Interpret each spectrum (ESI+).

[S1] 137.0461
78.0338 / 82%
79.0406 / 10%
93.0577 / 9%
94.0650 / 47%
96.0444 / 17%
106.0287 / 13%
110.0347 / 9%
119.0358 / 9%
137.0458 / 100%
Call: Likely formula C5H4N4O ([M+H]+, ion C5H5N4O+). It comes off at 88 s.

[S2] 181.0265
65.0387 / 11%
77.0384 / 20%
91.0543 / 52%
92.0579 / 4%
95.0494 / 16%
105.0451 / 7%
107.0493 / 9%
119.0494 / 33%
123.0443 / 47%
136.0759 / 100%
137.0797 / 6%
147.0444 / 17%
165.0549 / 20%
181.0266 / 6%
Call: Small ions: 105.0451 C6H5N2+, 77.0384 C6H5+. It comes off at 115 s.

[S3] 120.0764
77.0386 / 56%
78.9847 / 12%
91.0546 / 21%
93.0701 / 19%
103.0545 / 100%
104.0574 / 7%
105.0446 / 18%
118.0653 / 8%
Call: No confident match or formula. It comes off at 200 s.

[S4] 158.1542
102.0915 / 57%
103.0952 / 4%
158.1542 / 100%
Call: Best ion formula, uncertain: C9H20NO+. It comes off at 730 s.
Peaks:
102.0915 = C5H12NO+ (loss of C4H8)
158.1542 = precursor

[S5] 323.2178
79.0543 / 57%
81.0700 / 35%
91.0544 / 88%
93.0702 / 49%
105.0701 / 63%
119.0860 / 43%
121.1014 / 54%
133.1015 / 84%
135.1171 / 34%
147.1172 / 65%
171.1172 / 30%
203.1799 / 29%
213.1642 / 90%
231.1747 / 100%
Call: Small ions: 121.1014 C9H13+, 119.0860 C9H11+, 105.0701 C8H9+, 93.0702 C7H9+, 91.0544 C7H7+, 81.0700 C6H9+, 79.0543 C6H7+. Possible markers: 91.0544 (benzyl or tropylium). It comes off at 808 s.

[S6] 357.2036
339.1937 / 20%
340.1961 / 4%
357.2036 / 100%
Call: Best ion formula, uncertain: C20H30NaO4+. This scan alone may not settle the call. It comes off at 810 s.
Peaks:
339.1937 = C20H28NaO3+ (loss of H2O)
357.2036 = precursor
Candidates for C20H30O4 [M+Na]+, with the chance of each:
Prostaglandin J2, CCCCCC(O)C=CC1C(=O)C=CC1CC=CCCCC(=O)O: 24%
not listed: 76%

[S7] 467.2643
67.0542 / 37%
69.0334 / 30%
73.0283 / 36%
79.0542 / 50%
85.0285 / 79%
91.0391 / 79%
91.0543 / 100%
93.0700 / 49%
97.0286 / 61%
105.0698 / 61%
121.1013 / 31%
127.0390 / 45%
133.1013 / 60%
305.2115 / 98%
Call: Likely the lipid MGMG 16:4 (C25H40O9, [M+H-H2O]+). It comes off at 819 s.
Peaks:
67.0542 = C5H7+
69.0334 = C4H5O+
73.0283 = C3H5O2+
79.0542 = C6H7+
85.0285 = C4H5O2+
91.0391 = C3H7O3+
91.0543 = C7H7+
93.0700 = C7H9+
97.0286 = C5H5O2+
105.0698 = C8H9+
121.1013 = C9H13+
127.0390 = C6H7O3+
133.1013 = C10H13+
305.2115 = C19H29O3+

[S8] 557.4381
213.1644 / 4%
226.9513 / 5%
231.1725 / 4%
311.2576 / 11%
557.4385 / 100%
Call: Best ion formula, uncertain: C30H62NaO7+. Another ion of the same compound would help confirm this. It comes off at 1269 s.
Peaks:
213.1644 = C16H21+
311.2576 = C17H36NaO3+
557.4385 = precursor

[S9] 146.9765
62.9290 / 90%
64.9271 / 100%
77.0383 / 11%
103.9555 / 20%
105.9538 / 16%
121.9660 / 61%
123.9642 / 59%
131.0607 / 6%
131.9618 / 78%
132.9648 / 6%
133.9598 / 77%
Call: Likely inorganic or metal-containing ion. It comes off at 1418 s.

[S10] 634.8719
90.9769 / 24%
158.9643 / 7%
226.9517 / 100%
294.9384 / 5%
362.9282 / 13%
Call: Likely inorganic or metal-containing ion. It comes off at 1475 s.

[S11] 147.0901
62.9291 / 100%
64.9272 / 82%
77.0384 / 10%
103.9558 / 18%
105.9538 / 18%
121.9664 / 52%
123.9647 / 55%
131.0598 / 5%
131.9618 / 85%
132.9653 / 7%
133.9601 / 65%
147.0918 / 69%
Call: Likely inorganic or metal-containing ion. It comes off at 1483 s.

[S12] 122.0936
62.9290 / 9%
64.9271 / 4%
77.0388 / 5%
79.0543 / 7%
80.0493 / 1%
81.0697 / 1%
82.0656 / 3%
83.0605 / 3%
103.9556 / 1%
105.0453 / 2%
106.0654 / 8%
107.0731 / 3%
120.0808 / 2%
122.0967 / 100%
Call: No confident match or formula. It comes off at 1538 s.

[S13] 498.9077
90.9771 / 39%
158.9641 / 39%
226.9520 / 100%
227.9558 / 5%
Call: Likely inorganic or metal-containing ion. It comes off at 1545 s.

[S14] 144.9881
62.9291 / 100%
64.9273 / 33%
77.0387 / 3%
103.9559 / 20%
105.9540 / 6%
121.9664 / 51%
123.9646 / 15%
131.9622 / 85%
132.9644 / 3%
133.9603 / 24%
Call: Likely inorganic or metal-containing ion. It comes off at 1549 s.

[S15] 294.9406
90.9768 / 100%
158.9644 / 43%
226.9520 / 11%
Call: Likely inorganic or metal-containing ion. It comes off at 1571 s.

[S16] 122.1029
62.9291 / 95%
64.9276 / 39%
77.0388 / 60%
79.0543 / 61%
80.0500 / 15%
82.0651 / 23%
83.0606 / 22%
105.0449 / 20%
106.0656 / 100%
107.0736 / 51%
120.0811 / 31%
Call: Unassigned. It comes off at 1600 s.

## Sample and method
Species: Pseudo-nitzschia multistriata
Acquired on: Bruker Daltonics maXis series
Preparation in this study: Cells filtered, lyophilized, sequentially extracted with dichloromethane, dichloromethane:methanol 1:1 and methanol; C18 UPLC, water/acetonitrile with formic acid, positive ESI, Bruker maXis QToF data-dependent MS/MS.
Material: cell pellet endo-metabolites
Medium: artificial sea water
Title: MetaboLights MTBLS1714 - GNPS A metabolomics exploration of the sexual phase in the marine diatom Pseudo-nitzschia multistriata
Keywords: GNPS Metabolomics MetaboLights
